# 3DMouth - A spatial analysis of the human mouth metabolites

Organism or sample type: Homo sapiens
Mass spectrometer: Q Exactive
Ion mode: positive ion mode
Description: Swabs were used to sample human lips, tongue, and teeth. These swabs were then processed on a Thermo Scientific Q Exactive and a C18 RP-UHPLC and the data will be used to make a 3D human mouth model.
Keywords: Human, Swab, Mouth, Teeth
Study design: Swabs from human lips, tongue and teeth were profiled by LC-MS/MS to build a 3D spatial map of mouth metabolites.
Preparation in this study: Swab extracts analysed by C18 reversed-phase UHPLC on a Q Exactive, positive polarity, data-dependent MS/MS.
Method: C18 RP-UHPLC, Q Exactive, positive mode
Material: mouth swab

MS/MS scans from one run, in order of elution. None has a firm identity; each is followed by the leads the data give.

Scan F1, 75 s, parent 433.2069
83.0505 (67)
101.0610 (24)
111.0444 (137) = C6H7O2+
113.0611 (24)
127.0755 (40) = C7H11O2+
129.0561 (31)
140.0700 (26)
155.0702 (999)
156.0738 (124)
173.0809 (234) = C8H13O4+
174.0861 (23)
217.1070 (157) = C10H17O5+
261.1355 (20)
345.1602 (22)
389.1797 (80) = C18H29O9+ loss of C2H4O
433.2067 (315) = precursor
ID: Tentatively 1,4,7,14,17,20-hexaoxacyclohexacosane-8,13,21,26-tetrone, O=C1CCCCC(=O)OCCOCCOC(=O)CCCCC(=O)OCCOCCO1 (C20H32O10, [M+H]+). Likely class: Carboxylic acids and derivatives. Confidence 0.67.
Chance of each structure for C20H32O10 [M+H]+: 1,4,7,14,17,20-hexaoxacyclohexacosane-8,13,21,26-tetrone, O=C1CCCCC(=O)OCCOCCOC(=O)CCCCC(=O)OCCOCCO1: 0.67 | none of these: 0.33

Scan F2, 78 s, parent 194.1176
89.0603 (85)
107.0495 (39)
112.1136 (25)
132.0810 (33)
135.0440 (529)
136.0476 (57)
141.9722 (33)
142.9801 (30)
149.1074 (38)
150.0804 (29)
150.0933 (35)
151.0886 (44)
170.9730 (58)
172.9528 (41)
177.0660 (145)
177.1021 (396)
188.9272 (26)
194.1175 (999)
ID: The ion is C11H16NO2+.

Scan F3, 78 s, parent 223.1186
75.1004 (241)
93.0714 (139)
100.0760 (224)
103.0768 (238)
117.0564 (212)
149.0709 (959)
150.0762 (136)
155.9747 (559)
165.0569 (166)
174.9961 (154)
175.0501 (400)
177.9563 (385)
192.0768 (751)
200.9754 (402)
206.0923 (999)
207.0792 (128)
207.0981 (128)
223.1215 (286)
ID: Tentative composition C9H19O6+. This scan alone may not settle the call. Much of the strong signal is not assigned to this ion.

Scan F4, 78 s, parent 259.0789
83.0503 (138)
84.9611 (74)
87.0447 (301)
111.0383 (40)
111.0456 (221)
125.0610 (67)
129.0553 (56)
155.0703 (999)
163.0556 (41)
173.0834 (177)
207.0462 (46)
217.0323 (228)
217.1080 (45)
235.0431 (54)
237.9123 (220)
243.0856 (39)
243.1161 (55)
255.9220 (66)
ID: Precursor loses C3H6 to 217.0323. By mass alone: 129.0553 C6H9O3+, 87.0447 C4H7O2+, 83.0503 C5H7O+.

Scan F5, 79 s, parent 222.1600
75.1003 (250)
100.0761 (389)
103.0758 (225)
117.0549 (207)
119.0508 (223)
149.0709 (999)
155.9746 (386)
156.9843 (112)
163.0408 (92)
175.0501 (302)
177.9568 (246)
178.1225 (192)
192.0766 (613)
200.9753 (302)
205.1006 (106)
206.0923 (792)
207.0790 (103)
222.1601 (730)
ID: Ion C12H20N3O+, likely [M+H]+ of C12H19N3O; structure open. Much of the strong signal is not assigned to this ion.

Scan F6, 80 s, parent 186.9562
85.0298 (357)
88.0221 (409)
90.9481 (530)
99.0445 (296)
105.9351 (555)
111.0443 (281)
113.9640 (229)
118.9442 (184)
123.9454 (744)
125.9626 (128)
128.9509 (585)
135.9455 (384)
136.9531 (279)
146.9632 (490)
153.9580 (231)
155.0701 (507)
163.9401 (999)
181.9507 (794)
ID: Likely inorganic or metal-containing ion. Confidence 0.80.

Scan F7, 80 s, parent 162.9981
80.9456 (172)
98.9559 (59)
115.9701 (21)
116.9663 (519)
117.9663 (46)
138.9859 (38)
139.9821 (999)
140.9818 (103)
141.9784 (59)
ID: Likely inorganic or metal-containing ion. Confidence 0.80.

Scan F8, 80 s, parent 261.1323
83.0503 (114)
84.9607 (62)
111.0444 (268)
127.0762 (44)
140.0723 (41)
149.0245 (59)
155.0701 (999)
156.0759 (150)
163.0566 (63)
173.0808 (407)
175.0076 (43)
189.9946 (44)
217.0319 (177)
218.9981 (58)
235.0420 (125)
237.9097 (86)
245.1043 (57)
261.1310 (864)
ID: Likely magnesium adduct ion: MgC12H19N3O2+. Confidence 0.65.

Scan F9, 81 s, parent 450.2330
111.0451 (74) = C6H7O2+
140.0697 (57)
155.0702 (999)
156.0751 (77)
173.0830 (169) = C11H11NO+•
187.8878 (39)
217.1089 (66) = C10H17O5+
277.1177 (47)
314.3724 (41)
389.1857 (95)
433.2067 (660) = C20H33O10+ loss of NH3
434.2187 (167)
ID: Likely 1,4,7,14,17,20-hexaoxacyclohexacosane-8,13,21,26-tetrone, O=C1CCCCC(=O)OCCOCCOC(=O)CCCCC(=O)OCCOCCO1 (C20H32O10, [M+NH4]+). Likely class: Carboxylic acids and derivatives. Confidence 0.71.
Chance of each structure for C20H32O10 [M+NH4]+: 1,4,7,14,17,20-hexaoxacyclohexacosane-8,13,21,26-tetrone, O=C1CCCCC(=O)OCCOCCOC(=O)CCCCC(=O)OCCOCCO1: 0.71 | none of these: 0.29

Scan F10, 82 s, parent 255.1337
89.0601 (173) = C4H9O2+ loss of C8H10N2O2
107.0718 (166)
121.0762 (42) = C7H9N2+ loss of C5H10O4
124.0757 (22)
140.0681 (27)
149.0709 (999) = C8H9N2O+ loss of C4H10O3
150.0745 (89)
167.0838 (34)
193.0970 (335) = C10H13N2O2+ loss of C2H6O2
194.1004 (41)
ID: Tentatively Cc1ccc(NC(=O)OCCOCCO)cc1N or a related isomer (C12H18N2O4, [M+H]+). Likely class: Benzene and substituted derivatives. Confidence 0.51.
Chance of each structure for C12H18N2O4 [M+H]+: Cc1ccc(NC(=O)OCCOCCO)cc1N: 0.39 | Cc1ccc(N)cc1NC(=O)OCCOCCO: 0.21 | Cc1c(N)cccc1NC(=O)OCCOCCO: 0.15 | none of these: 0.25

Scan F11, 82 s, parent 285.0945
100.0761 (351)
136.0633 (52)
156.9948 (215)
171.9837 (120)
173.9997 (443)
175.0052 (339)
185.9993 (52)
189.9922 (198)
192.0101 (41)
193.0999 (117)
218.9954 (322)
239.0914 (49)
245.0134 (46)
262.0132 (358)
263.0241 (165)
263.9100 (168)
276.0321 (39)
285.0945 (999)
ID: No annotation.

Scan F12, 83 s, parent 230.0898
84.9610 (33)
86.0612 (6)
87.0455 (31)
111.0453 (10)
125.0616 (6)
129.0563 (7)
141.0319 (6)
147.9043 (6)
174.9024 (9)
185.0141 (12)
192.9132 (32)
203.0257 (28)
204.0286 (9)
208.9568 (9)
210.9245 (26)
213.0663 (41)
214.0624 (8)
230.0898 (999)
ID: The ion is C10H13N3NaO2+. This ion alone may not settle the call.

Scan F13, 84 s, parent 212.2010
81.0705 (36) = C6H9+ loss of C7H17NO
83.0869 (18)
84.9609 (6)
88.0772 (18)
112.1124 (28) = C7H14N+ loss of C6H12O
114.1280 (47) = C7H16N+ loss of C6H10O
130.1227 (92) = C7H16NO+ loss of C6H10
212.2008 (999) = precursor
ID: Ion C13H26NO+, likely [M+H]+ of C13H25NO; structure open. Confidence 0.86.
Chance of each structure for C13H25NO [M+H]+: N-cyclohexyl-N,4-dimethylpentanamide, CC(C)CCC(=O)N(C)C1CCCCC1: 0.11 | none of these: 0.89

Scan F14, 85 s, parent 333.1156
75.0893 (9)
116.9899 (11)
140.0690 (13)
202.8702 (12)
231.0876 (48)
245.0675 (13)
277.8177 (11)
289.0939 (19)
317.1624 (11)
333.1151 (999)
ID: Tentative composition C12H22NaO9+. This scan alone may not settle the call.

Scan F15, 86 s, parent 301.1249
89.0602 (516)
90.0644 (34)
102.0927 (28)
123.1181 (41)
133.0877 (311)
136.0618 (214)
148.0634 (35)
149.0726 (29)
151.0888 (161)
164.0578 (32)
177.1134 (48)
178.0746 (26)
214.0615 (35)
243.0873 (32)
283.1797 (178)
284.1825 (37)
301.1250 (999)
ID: By mass alone: 123.1181 C9H15+, 89.0602 C4H9O2+. Commonly read as 89.0602 (polyethylene glycol unit), though other structures fit.

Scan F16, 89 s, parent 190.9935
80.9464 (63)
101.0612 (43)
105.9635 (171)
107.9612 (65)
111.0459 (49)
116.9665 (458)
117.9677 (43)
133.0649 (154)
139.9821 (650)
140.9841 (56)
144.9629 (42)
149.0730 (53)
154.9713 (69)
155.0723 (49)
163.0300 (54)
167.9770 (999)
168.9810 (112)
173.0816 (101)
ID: Likely inorganic or metal-containing ion. Confidence 0.80.

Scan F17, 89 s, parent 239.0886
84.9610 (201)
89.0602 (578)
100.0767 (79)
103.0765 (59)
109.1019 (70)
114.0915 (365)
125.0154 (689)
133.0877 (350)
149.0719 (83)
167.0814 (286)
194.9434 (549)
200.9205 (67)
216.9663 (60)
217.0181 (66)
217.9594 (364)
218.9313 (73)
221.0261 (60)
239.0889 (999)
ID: Tentative composition C10H16NaO5+. This ion alone may not settle the call. Much of the strong signal is not assigned to this ion.

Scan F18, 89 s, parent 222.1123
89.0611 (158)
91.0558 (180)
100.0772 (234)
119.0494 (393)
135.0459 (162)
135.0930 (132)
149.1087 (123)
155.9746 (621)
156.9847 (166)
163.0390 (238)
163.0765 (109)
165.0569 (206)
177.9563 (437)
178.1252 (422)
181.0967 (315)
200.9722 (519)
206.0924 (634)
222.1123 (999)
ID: The ion is C12H16NO3+. This scan alone may not settle the call.

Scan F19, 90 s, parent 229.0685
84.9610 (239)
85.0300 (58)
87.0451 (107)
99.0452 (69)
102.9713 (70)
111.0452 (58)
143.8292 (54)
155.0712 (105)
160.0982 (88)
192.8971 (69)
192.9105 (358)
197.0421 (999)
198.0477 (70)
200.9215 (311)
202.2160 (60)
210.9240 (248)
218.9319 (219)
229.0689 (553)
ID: Precursor loses CH4O to 197.0421. By mass alone: 99.0452 C5H7O2+, 87.0451 C4H7O2+.

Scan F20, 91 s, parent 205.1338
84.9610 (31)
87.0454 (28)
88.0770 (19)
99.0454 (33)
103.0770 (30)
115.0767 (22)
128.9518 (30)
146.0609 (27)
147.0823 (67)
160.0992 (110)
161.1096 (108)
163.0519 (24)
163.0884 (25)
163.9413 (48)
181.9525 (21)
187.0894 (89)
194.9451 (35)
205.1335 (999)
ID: The ion is C12H17N2O+. This scan alone may not settle the call.

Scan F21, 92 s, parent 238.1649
84.9609 (43)
89.0602 (873) = C4H9O2+ loss of C6H15NO3
90.0645 (46)
95.0867 (36)
114.0928 (23)
125.0170 (66)
133.0860 (999)
134.0913 (76)
167.0827 (25)
178.0638 (54)
200.9212 (50)
221.1382 (373) = C10H21O5+ loss of NH3
222.1452 (49)
238.1683 (96)
ID: Tentatively 15-Crown-5, C1COCCOCCOCCOCCO1 (C10H20O5, [M+NH4]+). Likely class: Organooxygen compounds. Confidence 0.59.
Chance of each structure: 15-Crown-5, C1COCCOCCOCCOCCO1 as [M+NH4]+: 0.59 | 2-[2-[2-[2-(2-aminoethoxy)ethoxy]ethoxy]ethoxy]ethanol, NCCOCCOCCOCCOCCO as [M+H]+: 0.05 | none of these: 0.36

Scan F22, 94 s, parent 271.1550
106.0655 (44) = C7H8N+ loss of C8H11N3O
108.0685 (52)
123.0918 (999) = C7H11N2+ loss of C8H8N2O
124.0953 (84)
149.0709 (56) = C8H9N2O+ loss of C7H10N2
156.1749 (39)
ID: Tentative composition C15H19N4O+. Confidence 0.70.
Chance of each structure for C15H18N4O [M+H]+: 1,3-bis(5-amino-2-methylphenyl)urea, Cc1ccc(N)cc1NC(=O)Nc1cc(N)ccc1C: 0.45 | 1,3-bis(3-amino-4-methylphenyl)urea, Cc1ccc(NC(=O)Nc2ccc(C)c(N)c2)cc1N: 0.05 | 1,3-bis(3-amino-2-methylphenyl)urea, Cc1c(N)cccc1NC(=O)Nc1cccc(N)c1C: 0.03 | none of these: 0.47

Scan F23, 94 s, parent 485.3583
84.0820 (48) = C5H10N+ tetrahydropyridinium (piperidine type)
102.0917 (999) = C5H12NO+
103.0963 (60)
123.1172 (88) = C9H15+
128.1085 (76)
184.1717 (44)
302.1963 (104) = C15H28NO5+ from *OC(=O)CCC(=O)OC1CC(C)(C)N(CCO)C(C)(C)C1
485.3578 (677) = precursor
ID: Likely CC1(C)CC(OC(=O)CCC(=O)OC2CC(C)(C)N(CCO)C(C)(C)C2)CC(C)(C)N1CCO (C26H48N2O6, [M+H]+). Likely class: Piperidines. Confidence 0.72.
Chance of each structure for C26H48N2O6 [M+H]+: CC1(C)CC(OC(=O)CCC(=O)OC2CC(C)(C)N(CCO)C(C)(C)C2)CC(C)(C)N1CCO: 0.72 | CCON1C(C)(C)CC(OC(=O)CCC(=O)OC2CC(C)(C)N(OCC)C(C)(C)C2)CC1(C)C: 0.04 | none of these: 0.24

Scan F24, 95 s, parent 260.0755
83.0504 (145)
87.0448 (91) = C4H7O2+ loss of C5H4N5NaO
111.0456 (181)
113.0610 (45) = C6H9O2+ loss of C3H2N5NaO
129.0557 (41) = C6H9O3+ loss of C3H2N5Na
149.0247 (42)
155.0702 (999)
173.0809 (272) = C7H10N4Na+ loss of C2HNO3
174.0641 (215) = C7H9N3NaO+ loss of C2H2N2O2
200.0430 (260) = C8H7N3NaO2+ loss of CH4N2O
217.0692 (195) = C8H10N4NaO2+ loss of HNCO
217.1096 (42)
229.1083 (362)
237.9124 (147)
243.0529 (253)
244.0526 (59)
244.0759 (196)
260.0756 (545) = precursor
ID: Ion C9H11N5NaO3+, likely [M+Na]+ of C9H11N5O3; structure open. This scan alone may not settle the call. Confidence 0.71.

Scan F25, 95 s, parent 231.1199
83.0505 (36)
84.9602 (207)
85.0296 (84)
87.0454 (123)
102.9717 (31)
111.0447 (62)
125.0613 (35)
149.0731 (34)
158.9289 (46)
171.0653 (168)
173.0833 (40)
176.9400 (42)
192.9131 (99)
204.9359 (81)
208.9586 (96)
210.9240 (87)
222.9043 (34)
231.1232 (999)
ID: Unassigned.
